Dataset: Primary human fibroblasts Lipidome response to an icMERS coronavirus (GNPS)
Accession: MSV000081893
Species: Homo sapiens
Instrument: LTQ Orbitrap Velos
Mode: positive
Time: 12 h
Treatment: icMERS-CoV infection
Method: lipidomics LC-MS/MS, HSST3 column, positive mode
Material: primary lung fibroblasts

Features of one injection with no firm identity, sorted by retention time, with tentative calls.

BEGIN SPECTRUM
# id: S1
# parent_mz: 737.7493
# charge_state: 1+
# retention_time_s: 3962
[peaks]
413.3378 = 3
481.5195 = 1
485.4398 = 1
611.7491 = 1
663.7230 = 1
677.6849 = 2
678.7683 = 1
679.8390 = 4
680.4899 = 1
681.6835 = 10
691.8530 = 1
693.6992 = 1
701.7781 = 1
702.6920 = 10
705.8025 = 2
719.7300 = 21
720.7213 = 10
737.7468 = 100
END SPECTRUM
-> Mass differences fit NH3 to 720.7213, C4H8 to 681.6835. Formula: undetermined. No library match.

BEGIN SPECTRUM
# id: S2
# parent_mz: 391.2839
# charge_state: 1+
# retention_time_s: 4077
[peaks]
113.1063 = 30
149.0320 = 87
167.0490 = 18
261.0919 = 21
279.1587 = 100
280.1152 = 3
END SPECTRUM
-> Ion formula probably C24H39O4+. Some main peaks are unassigned, so the spectrum may be mixed.

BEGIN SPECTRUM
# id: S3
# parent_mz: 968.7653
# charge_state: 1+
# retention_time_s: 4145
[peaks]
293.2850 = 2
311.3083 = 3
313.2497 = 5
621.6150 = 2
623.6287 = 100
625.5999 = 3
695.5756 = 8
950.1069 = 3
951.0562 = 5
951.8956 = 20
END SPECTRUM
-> Ion formula probably C63H102NO6+.
Peaks:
623.6287: C41H83O3+
695.5756: C49H75O2+

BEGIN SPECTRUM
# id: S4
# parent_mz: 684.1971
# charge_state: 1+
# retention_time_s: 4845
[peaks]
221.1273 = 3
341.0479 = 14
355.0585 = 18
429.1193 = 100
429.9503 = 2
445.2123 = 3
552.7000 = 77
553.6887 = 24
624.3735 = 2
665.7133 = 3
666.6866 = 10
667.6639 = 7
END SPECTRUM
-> Reads as siloxane background ion. This scan alone may not settle the call.

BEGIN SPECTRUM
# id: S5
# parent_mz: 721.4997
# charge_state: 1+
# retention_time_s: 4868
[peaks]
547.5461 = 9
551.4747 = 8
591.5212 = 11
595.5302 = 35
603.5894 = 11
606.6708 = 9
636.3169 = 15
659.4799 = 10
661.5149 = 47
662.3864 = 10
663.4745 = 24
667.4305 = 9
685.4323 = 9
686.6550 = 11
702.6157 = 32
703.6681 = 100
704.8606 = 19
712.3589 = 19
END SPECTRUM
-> Ion formula probably C38H74O10P+.

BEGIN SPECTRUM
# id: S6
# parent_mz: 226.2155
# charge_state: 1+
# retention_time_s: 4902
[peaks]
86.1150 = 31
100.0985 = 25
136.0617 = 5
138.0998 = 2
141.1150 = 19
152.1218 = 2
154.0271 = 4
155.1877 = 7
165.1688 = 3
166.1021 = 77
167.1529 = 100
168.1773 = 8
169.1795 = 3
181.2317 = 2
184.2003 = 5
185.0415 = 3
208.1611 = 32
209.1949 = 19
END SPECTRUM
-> Ion formula probably C14H28NO+. This scan alone may not settle the call. Some main peaks are unassigned, so the spectrum may be mixed.

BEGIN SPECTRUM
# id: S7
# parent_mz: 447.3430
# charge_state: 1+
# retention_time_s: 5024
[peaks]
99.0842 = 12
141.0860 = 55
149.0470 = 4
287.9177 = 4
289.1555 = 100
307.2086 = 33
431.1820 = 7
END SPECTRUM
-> Ion formula probably C28H47O4+. This scan alone may not settle the call. Some main peaks are unassigned, so the spectrum may be mixed.

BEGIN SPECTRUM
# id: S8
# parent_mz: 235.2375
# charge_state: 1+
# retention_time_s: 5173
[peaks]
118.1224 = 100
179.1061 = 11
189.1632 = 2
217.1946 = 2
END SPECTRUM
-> Ion formula probably C12H31N2O2+. The call may need more than this one scan.
Peaks:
118.1224: C6H16NO+ (C6H15NO lost)

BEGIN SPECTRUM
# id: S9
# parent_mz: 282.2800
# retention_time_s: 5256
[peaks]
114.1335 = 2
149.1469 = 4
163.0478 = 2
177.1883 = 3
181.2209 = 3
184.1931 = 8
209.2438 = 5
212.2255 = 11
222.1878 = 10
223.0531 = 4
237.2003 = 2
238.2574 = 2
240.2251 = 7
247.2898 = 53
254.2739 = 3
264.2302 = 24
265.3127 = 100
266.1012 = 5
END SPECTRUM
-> Ion formula C18H36NO+; adduct and structure open. This scan alone may not settle the call. Some main peaks are unassigned, so the spectrum may be mixed.
